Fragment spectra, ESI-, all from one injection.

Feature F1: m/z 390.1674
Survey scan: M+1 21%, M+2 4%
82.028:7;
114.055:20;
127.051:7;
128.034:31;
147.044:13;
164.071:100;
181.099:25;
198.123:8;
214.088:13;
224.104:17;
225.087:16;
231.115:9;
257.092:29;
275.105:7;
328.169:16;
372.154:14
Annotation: Likely Pro-Glu-Phe, O=C(O)CCC(NC(=O)C1CCCN1)C(=O)NC(Cc1ccccc1)C(=O)O or a close isomer (C19H25N3O6, [M-H]-). Likely class: Carboxylic acids and derivatives. Elutes at 389 s. CE 30.
Annotated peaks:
  m/z 372.154 C19H22N3O5- (H2O lost)
  m/z 257.092 C14H13N2O3- (C5H11NO3 lost)
  m/z 224.104 C12H16O4-•
  m/z 198.123 C9H16N3O2- (C10H8O4 lost)
  m/z 164.071 C9H10NO2-
  m/z 147.044 C9H7O2-
  m/z 128.034 C5H6NO3-
  m/z 127.051 C5H7N2O2-
  m/z 114.055 C5H8NO2-
Chance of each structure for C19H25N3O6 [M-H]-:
  Pro-Glu-Phe, O=C(O)CCC(NC(=O)C1CCCN1)C(=O)NC(Cc1ccccc1)C(=O)O (0.75)
  not listed (0.25)

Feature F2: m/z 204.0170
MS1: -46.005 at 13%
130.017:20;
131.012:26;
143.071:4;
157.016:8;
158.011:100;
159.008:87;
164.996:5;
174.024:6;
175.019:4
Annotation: Mass differences fit CH2O2 to 158.011, C2H2O3 to 130.017. Elutes at 420 s. CE 30.

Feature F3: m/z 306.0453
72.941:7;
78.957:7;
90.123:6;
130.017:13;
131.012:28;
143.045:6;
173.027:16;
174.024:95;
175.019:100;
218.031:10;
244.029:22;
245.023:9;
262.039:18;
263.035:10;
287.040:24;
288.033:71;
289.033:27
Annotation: Mass differences fit H2O to 288.033. Elutes at 440 s. CE 30.

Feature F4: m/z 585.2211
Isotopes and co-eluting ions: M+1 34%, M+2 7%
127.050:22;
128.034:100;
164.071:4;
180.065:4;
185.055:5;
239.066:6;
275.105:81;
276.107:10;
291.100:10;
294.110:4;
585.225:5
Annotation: Ion C28H33N4O10-, likely [M-H]- of C28H34N4O10; structure open. Elutes at 434 s. CE 30.
Annotated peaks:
  m/z 291.100 C19H15O3-
  m/z 275.105 C19H15O2-
  m/z 239.066 C10H11N2O5-
  m/z 185.055 C7H9N2O4-
  m/z 180.065 C9H10NO3-
  m/z 164.071 C9H10NO2-
  m/z 128.034 C5H6NO3-
  m/z 127.050 C5H7N2O2-

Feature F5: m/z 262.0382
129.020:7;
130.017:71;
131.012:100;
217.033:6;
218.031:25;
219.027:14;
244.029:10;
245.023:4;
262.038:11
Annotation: Reads as metal adduct ion. Elutes at 435 s. CE 30.

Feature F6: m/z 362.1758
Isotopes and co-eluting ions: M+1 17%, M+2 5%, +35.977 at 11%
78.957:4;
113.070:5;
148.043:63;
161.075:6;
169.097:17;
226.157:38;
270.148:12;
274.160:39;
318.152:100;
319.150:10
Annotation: Ion C15H28N3O5S-, likely [M-H]- of C15H29N3O5S; structure open. Elutes at 424 s. CE 30.

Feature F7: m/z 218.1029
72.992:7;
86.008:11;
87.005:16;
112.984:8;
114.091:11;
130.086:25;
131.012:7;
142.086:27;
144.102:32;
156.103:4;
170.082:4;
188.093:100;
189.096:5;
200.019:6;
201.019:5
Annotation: Ion C9H16NO5-, likely [M-H]- of C9H17NO5; structure open. Elutes at 403 s. CE 30.

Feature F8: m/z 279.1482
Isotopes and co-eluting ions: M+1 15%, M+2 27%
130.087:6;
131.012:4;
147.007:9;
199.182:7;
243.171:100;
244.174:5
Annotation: Composition C12H24ClN2O3-; not identified further. Another ion of the same compound would help confirm this. Elutes at 428 s. CE 30.

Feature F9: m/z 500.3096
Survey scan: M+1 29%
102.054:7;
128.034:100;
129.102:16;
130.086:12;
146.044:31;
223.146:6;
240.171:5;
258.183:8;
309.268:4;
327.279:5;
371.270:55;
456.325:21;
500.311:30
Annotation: Tentative composition C23H42N5O7-. Elutes at 391 s. CE 30.
Annotated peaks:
  m/z 500.311 C23H42N5O7- (precursor)
  m/z 327.279 C22H35N2- (CH7N3O7 lost)
  m/z 240.171 C12H22N3O2-
  m/z 146.044 C5H8NO4-
  m/z 130.086 C6H12NO2-
  m/z 129.102 C6H13N2O-
  m/z 128.034 C5H6NO3-
  m/z 102.054 C4H8NO2-

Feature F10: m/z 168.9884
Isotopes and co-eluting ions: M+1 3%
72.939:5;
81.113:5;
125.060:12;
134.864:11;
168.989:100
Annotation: Reads as inorganic or metal-containing ion. This scan alone may not settle the call. Elutes at 407 s. CE 30.

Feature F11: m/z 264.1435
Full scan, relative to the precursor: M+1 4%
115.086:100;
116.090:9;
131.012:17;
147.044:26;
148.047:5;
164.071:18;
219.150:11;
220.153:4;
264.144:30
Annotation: [M-H]- of C14H20N2O3; a weak lead is Valylphenylalanine, CC(C)C(N)C(=O)NC(Cc1ccccc1)C(=O)O or something close to it. Likely class: Carboxylic acids and derivatives. What was isolated is the M+1 isotope of that ion. Elutes at 384 s. CE 30.

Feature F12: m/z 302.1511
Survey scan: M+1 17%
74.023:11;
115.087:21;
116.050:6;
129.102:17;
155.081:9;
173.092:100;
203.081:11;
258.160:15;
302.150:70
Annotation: Likely Val-trp, CC(C)C(N)C(=O)NC(Cc1c[nH]c2ccccc12)C(=O)O or a close isomer (C16H21N3O3, [M-H]-). Likely class: Carboxylic acids and derivatives. Elutes at 391 s. CE 30.
Annotated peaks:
  m/z 302.150 C16H20N3O3- (precursor)
  m/z 258.160 C15H20N3O- (CO2 lost)
  m/z 203.081 C11H11N2O2- (C5H9NO lost)
  m/z 173.092 C7H13N2O3- (C9H7N lost)
  m/z 155.081 C7H11N2O2- (C9H9NO lost)
  m/z 129.102 C6H13N2O- (C10H7NO2 lost)
  m/z 116.050 C8H6N- (C8H14N2O3 lost)
  m/z 115.087 C5H11N2O- (C11H9NO2 lost)
  m/z 74.023 C2H4NO2-
Chance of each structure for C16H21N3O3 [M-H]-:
  Val-trp, CC(C)C(N)C(=O)NC(Cc1c[nH]c2ccccc12)C(=O)O (0.84)
  not listed (0.16)

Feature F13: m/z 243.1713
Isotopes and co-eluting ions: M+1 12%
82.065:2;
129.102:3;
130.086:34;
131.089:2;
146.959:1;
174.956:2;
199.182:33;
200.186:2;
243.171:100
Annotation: Ion C12H23N2O3-, likely [M-H]- of C12H24N2O3; structure open. The call may need more than this one scan. Elutes at 426 s. CE 30.
Annotated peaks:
  m/z 243.171 C12H23N2O3- (precursor)
  m/z 130.086 C6H12NO2- (C6H11NO lost)
  m/z 129.102 C6H13N2O- (C6H10O2 lost)
  m/z 82.065 C5H8N- (C7H15NO3 lost)
Chance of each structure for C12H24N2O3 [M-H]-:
  H-Leu-Ile-OH, CCC(C)C(NC(=O)C(N)CC(C)C)C(=O)O (0.05)
  H-Ile-Leu-OH, CCC(C)C(N)C(=O)NC(CC(C)C)C(=O)O (0.03)
  Leucylleucine, CC(C)CC(N)C(=O)NC(CC(C)C)C(=O)O (0.03)
  not listed (0.89)

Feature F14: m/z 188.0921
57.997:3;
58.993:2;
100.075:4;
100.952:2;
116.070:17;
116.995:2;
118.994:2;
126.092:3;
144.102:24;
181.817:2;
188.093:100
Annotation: Mass differences fit CO2 to 144.102. Elutes at 402 s. CE 30.

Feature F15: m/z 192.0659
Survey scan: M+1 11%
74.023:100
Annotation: Ion C10H10NO3-, likely [M-H]- of C10H11NO3; structure open. Elutes at 399 s. CE 30.
Annotated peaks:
  m/z 74.023 C2H4NO2- (C8H6O lost)
Chance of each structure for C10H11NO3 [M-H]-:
  Phenylacetylglycine, O=C(O)CNC(=O)Cc1ccccc1 (0.23)
  not listed (0.77)

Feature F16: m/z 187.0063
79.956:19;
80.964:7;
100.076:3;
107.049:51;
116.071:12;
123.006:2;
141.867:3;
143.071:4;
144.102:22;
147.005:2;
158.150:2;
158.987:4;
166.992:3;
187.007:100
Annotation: [M-H]- of C7H8O4S; best candidate, uncertain: p-Cresol sulfate, Cc1ccc(OS(=O)(=O)O)cc1. Likely class: Organic sulfuric acids and derivatives. This scan alone may not settle the call. Elutes at 404 s. CE 30.
Annotated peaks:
  m/z 187.007 C7H7O4S- (precursor)
  m/z 107.049 C7H7O- (SO3 lost)
  m/z 80.964 HO3S- (C7H6O lost)
Chance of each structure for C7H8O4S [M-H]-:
  p-Cresol sulfate, Cc1ccc(OS(=O)(=O)O)cc1 (0.64)
  o-cresol sulfate, Cc1ccccc1OS(=O)(=O)O (0.04)
  not listed (0.32)

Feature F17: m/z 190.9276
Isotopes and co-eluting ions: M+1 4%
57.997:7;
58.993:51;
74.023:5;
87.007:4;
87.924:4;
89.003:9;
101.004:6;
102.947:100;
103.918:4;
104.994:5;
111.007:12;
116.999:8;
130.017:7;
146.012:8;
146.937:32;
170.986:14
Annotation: Reads as inorganic or metal-containing ion. Elutes at 411 s. CE 30.

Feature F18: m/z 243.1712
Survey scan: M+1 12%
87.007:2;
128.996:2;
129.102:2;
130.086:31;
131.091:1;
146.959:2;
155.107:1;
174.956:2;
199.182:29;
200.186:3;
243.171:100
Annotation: Ion C12H23N2O3-, likely [M-H]- of C12H24N2O3; structure open. The call may need more than this one scan. Elutes at 402 s. CE 30.
Annotated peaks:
  m/z 243.171 C12H23N2O3- (precursor)
  m/z 155.107 C9H15O2- (C3H8N2O lost)
  m/z 130.086 C6H12NO2- (C6H11NO lost)
  m/z 129.102 C6H13N2O- (C6H10O2 lost)
Chance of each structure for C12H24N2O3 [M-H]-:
  H-Leu-Ile-OH, CCC(C)C(NC(=O)C(N)CC(C)C)C(=O)O (0.05)
  H-Ile-Leu-OH, CCC(C)C(N)C(=O)NC(CC(C)C)C(=O)O (0.03)
  Leucylleucine, CC(C)CC(N)C(=O)NC(CC(C)C)C(=O)O (0.03)
  not listed (0.89)

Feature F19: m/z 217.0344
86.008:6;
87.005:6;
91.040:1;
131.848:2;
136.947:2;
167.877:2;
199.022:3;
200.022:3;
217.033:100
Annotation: Mass differences fit H2O to 199.022. Elutes at 391 s. CE 30.

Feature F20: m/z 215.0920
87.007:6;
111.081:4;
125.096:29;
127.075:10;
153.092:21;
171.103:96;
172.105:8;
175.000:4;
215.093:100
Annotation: Unassigned. Elutes at 411 s. CE 30.

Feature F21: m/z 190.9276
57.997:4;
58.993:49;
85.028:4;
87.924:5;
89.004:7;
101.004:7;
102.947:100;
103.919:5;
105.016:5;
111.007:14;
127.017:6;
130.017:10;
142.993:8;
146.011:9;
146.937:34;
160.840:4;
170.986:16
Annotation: Reads as inorganic or metal-containing ion. Elutes at 434 s. CE 30.

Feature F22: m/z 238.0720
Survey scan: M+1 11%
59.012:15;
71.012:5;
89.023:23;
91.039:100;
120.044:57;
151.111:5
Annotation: Candidate ion formulas, none certain: C11H12NO5- 0.96. Top candidate: [M-H]- of C11H13NO5. If C11H12NO5-: peaks explained: 120.044 C7H6NO-, 91.039 C3H7O3-, 89.023 C3H5O3-, 59.012 C2H3O2-. Elutes at 437 s. CE 30.

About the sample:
Species: Homo sapiens
Instrument: Agilent 6545 QTOF
This injection: material: breast cancer cells; genotype: control (empty vector); extract: 80% methanol; strain: MDA-MB-231; chromatography: Reversed phase; Agilent InfityLab Poroshell 120 SB-C18 (100 x 2.1mm, 2.7um)
Title: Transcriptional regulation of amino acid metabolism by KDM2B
